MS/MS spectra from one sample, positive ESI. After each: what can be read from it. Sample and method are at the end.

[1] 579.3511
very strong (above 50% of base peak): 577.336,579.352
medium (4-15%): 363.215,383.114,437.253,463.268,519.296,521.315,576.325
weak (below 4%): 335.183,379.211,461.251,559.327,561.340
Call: Formula candidates: C32H51O9+ (score 0.45, explains 96%). tR 5.5 min.

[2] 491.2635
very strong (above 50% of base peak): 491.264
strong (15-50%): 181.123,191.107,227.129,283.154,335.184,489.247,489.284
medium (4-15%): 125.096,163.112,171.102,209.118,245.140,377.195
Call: Formula candidates: C27H39O8+ (score 0.72, explains 86%); C22H39N2O10+ (score 0.09, explains 86%). If C27H39O8+: assigned ions: 377.195 C21H29O6+, 335.184 C19H27O5+, 283.154 C15H23O5+, 245.140 C12H21O5+, 227.129 C12H19O4+, 209.118 C12H17O3+, 191.107 C12H15O2+, 181.123 C11H17O2+, 171.102 C9H15O3+, 163.112 C11H15O+. tR 5.5 min.

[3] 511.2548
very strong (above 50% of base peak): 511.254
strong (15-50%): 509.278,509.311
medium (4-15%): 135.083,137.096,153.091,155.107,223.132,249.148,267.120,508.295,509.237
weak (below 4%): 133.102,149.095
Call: Tentative composition C24H40NaO10+. A better scan would help confirm this. tR 5.6 min.

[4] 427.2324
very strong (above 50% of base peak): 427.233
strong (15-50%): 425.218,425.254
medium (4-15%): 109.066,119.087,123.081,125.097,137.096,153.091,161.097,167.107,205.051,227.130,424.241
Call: Unknown. tR 5.6 min.

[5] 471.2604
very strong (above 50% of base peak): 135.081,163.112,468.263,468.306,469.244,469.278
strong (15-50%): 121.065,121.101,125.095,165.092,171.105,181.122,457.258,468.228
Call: Unassigned. tR 5.6 min.

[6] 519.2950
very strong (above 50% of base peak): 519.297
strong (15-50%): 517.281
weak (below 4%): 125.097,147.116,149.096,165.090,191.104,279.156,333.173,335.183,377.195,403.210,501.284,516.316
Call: Formula candidates: C29H43O8+ (score 0.76, explains 92%). The first would be C29H42O8 as [M+H]+. If C29H43O8+: peaks explained: 501.284 C29H41O7+, 403.210 C23H31O6+, 377.195 C21H29O6+, 335.183 C19H27O5+, 333.173 C19H25O5+, 279.156 C16H23O4+, 165.090 C10H13O2+, 149.096 C10H13O+, 147.116 C11H15+. tR 5.6 min.

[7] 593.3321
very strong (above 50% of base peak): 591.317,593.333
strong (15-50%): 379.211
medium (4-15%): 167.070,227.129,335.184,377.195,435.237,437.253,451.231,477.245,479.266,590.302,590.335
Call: Likely formula C30H50O10 ([M+Na]+, ion C30H50NaO10+). tR 5.6 min.
Peak assignments: 167.070 C9H11O3+; 227.129 C12H19O4+; 477.245 C24H38NaO8+ (C6H12O2 lost); 593.333 C30H50NaO10+ (precursor)

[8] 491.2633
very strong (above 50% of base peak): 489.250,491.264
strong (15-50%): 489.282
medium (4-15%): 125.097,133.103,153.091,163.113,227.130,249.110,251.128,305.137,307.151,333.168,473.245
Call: No annotation. tR 5.6 min.

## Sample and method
Species: Homo sapiens
MS platform: maXis
Study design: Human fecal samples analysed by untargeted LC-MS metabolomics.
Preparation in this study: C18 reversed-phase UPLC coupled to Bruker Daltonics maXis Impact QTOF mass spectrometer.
Material: feces
Method: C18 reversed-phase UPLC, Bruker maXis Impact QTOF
Title: ONR - Human- QTOF
